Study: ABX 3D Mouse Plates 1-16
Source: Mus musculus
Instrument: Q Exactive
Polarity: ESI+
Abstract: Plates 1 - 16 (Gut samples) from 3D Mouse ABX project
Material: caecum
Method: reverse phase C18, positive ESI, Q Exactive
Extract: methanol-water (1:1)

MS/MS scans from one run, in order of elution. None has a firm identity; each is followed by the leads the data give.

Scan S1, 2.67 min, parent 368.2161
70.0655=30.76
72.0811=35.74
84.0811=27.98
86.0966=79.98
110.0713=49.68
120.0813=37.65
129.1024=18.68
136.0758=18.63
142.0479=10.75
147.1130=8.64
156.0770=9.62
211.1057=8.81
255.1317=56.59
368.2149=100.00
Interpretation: By mass alone: 147.1130 C6H15N2O2+, 120.0813 C8H10N+, 110.0713 C5H8N3+, 86.0966 C5H12N+, 84.0811 C5H10N+, 72.0811 C4H10N+, 70.0655 C4H8N+.

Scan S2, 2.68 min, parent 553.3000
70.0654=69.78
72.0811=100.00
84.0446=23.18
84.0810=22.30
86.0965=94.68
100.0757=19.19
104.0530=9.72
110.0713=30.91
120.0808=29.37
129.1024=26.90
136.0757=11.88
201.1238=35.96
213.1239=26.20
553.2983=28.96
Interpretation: By mass alone: 120.0808 C8H10N+, 110.0713 C5H8N3+, 86.0965 C5H12N+, 84.0810 C5H10N+, 84.0446 C4H6NO+, 72.0811 C4H10N+, 70.0654 C4H8N+.

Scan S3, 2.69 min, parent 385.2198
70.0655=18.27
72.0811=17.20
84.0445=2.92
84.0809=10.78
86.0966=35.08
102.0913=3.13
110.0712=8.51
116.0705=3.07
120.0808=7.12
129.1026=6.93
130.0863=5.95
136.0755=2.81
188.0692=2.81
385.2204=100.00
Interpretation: By mass alone: 129.1026 C6H13N2O+, 120.0808 C8H10N+, 116.0705 C5H10NO2+, 110.0712 C5H8N3+, 86.0966 C5H12N+, 84.0809 C5H10N+, 84.0445 C4H6NO+, 72.0811 C4H10N+, 70.0655 C4H8N+. Ranked ion formulas (unconfirmed): C16H29N6O5+ (score 0.09, explains 94%).

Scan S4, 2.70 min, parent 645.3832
70.0656=32.71 "C4H8N+"
72.0812=57.32 "C4H10N+"
84.0447=17.35 "C4H6NO+"
84.0809=13.65 "C5H10N+"
86.0966=100.00 "C5H12N+"
143.1180=15.58 "C7H15N2O+"
171.1129=30.64 "C8H15N2O2+"
187.1448=27.10 "C9H19N2O2+"
215.1394=16.36 "C10H19N2O3+"
254.1500=41.67 "C12H20N3O3+"
261.1454=12.96
272.1597=23.65
367.2353=26.12
385.2453=7.06
Interpretation: Ion C29H53N6O10+, likely [M+H]+ of C29H52N6O10; structure open.

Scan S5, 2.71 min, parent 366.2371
70.0656=11.72 "C4H8N+"
72.0811=14.22 "C4H10N+"
84.0810=7.35 "C5H10N+"
86.0965=28.22 "C5H12N+"
110.0714=11.36 "C5H8N3+"
120.0807=8.68 "C8H10N+"
130.0865=5.31 "C6H12NO2+"
140.0686=2.87 "C5H11NNaO2+"
154.0838=18.69 "C6H13NNaO2+"
156.0767=2.87 "C6H10N3O2+"
164.0680=9.52 "C7H11NNaO2+"
253.1525=37.23 "C11H22N2NaO3+ loss of C6H11NO"
267.1685=6.78 "C12H24N2NaO3+ loss of C5H9NO"
366.2370=100.00 "C17H33N3NaO4+ (precursor)"
Interpretation: Ion C17H33N3NaO4+, likely [M+Na]+ of C17H33N3O4; structure open.

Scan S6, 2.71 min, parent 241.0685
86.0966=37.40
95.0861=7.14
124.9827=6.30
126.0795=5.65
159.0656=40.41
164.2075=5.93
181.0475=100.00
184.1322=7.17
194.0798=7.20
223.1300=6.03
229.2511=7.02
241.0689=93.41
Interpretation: Precursor loses C2H4O2 to 181.0475.

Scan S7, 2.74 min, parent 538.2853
70.0655=51.51 "C4H8N+"
72.0810=56.40 "C4H10N+"
84.0445=8.92 "C4H6NO+"
84.0810=28.37 "C5H10N+"
86.0965=100.00 "C5H12N+"
102.0548=9.11 "C4H8NO2+"
104.0529=6.96
110.0714=27.22 "C5H8N3+"
120.0811=39.01 "C8H10N+"
129.1023=24.23 "C6H13N2O+"
136.0757=21.74 "C8H10NO+"
147.1130=9.83 "C6H15N2O2+"
156.0770=9.89 "C6H10N3O2+"
538.2872=30.81 "C23H41N5NaO8+ (precursor)"
Interpretation: Tentative composition C23H41N5NaO8+. This ion alone may not settle the call.

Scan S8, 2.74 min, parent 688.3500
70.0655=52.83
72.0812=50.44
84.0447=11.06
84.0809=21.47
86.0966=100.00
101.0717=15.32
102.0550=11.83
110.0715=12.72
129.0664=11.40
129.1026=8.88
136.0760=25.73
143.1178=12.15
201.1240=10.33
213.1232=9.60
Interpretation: By mass alone: 136.0760 C8H10NO+, 129.1026 C6H13N2O+, 102.0550 C4H8NO2+, 101.0717 C4H9N2O+, 86.0966 C5H12N+, 84.0809 C5H10N+, 84.0447 C4H6NO+, 72.0812 C4H10N+, 70.0655 C4H8N+.

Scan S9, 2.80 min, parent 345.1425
70.0655=12.94 "C4H8N+"
72.0811=53.47 "C4H10N+"
84.0810=6.79 "C5H10N+"
86.0966=100.00 "C5H12N+"
87.1001=8.35
115.0367=5.43 "C3H8NaO3+"
185.1651=55.27
186.1681=6.34
204.0636=11.88 "C9H11NNaO3+ loss of C7H11NO2"
213.1608=17.19
216.1755=5.37
245.1870=5.44
253.1412=7.42
345.1432=49.63 "C16H22N2NaO5+ (precursor)"
Interpretation: Tentative composition C16H22N2NaO5+. This ion alone may not settle the call.

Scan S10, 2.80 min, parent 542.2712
70.0655=76.66 "C4H8N+"
72.0811=43.77 "C4H10N+"
84.0811=13.98 "C5H10N+"
86.0966=100.00 "C5H12N+"
102.0552=11.94 "C4H8NO2+"
110.0713=38.65 "C5H8N3+"
116.0710=8.56 "C5H10NO2+"
120.0811=19.74 "C8H10N+"
129.1025=14.44 "C6H13N2O+"
136.0760=38.48 "C8H10NO+"
147.1133=8.80 "C6H15N2O2+"
217.1341=50.00 "C13H17N2O+"
245.1289=41.72 "C14H17N2O2+"
358.2150=10.51
Interpretation: Ion C25H40N3O10+, likely [M+H]+ of C25H39N3O10; structure open. Class: Carboxylic acids and derivatives. This scan alone may not settle the call.
Candidates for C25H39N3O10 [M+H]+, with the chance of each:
- CCC(C)C(NC(=O)C(NCC(=O)C(O)C(O)C(O)CO)C(C)O)C(=O)NC(Cc1ccccc1)C(=O)O (in silico): 0.14
- none of these: 0.86

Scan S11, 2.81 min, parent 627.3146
56.0500=6.98 "C3H6N+"
70.0655=100.00 "C4H8N+"
72.0812=55.42 "C4H10N+"
84.0445=11.45 "C4H6NO+"
84.0810=12.40 "C5H10N+"
86.0966=76.76 "C5H12N+"
110.0718=17.19 "C5H8N3+"
120.0810=25.59 "C8H10N+"
129.1024=7.40 "C6H13N2O+"
130.0865=6.43 "C6H12NO2+"
136.0760=27.59 "C8H10NO+"
169.1344=8.13 "C9H17N2O+"
197.1288=7.56 "C10H17N2O2+"
627.3121=26.59 "C29H44N6NaO8+ (precursor)"
Interpretation: Tentative composition C29H44N6NaO8+. This ion alone may not settle the call.

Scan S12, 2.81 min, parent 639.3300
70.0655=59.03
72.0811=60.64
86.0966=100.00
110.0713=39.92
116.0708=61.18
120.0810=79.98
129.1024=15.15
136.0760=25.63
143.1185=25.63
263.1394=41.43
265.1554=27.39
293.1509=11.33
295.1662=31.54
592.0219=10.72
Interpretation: By mass alone: 143.1185 C7H15N2O+, 136.0760 C8H10NO+, 120.0810 C8H10N+, 116.0708 C5H10NO2+, 110.0713 C5H8N3+, 86.0966 C5H12N+, 72.0811 C4H10N+, 70.0655 C4H8N+.

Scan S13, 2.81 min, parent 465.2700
70.0655=30.15 "C4H8N+"
72.0811=32.35 "C4H10N+"
84.0446=8.74 "C4H6NO+"
84.0809=16.87 "C5H10N+"
86.0966=100.00 "C5H12N+"
110.0713=20.56 "C5H8N3+"
120.0809=50.34 "C8H10N+"
129.1024=10.51 "C6H13N2O+"
136.0762=18.98 "C8H10NO+"
219.1507=5.36 "C13H19N2O+"
324.1901=17.40
368.2156=12.50
421.2404=14.86
465.2699=80.81 "C23H37N4O6+ (precursor)"
Interpretation: Tentative composition C23H37N4O6+.

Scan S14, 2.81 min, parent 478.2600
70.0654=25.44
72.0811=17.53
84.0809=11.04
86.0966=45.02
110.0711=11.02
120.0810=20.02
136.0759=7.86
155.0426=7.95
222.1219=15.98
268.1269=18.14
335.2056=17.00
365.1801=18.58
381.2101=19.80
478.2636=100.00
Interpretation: By mass alone: 120.0810 C8H10N+, 110.0711 C5H8N3+, 86.0966 C5H12N+, 84.0809 C5H10N+, 72.0811 C4H10N+, 70.0654 C4H8N+.

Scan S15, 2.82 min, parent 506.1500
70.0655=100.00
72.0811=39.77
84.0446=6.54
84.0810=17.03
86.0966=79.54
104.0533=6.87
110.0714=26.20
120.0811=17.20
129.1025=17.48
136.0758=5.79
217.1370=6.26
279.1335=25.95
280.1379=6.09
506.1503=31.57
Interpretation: By mass alone: 129.1025 C6H13N2O+, 120.0811 C8H10N+, 86.0966 C5H12N+, 84.0810 C5H10N+, 84.0446 C4H6NO+, 72.0811 C4H10N+, 70.0655 C4H8N+.
